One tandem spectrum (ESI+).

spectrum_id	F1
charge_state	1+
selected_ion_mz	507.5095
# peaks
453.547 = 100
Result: Best ion formula, uncertain: C34H67O2+. A better scan would help confirm this. Much of the strong signal is not assigned to this ion. Eluted at 3952 s.

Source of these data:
Species: Homo sapiens
Mass spectrometer: LTQ Orbitrap Velos
Study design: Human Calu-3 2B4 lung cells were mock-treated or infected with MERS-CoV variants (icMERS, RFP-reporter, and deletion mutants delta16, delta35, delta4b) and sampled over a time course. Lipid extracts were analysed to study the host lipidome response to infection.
Method: lipidomics, positive mode
Material: Calu-3 2B4 cells
Treatment: MERS-CoV delta4b mutant infection
Time: 7 hours
Project: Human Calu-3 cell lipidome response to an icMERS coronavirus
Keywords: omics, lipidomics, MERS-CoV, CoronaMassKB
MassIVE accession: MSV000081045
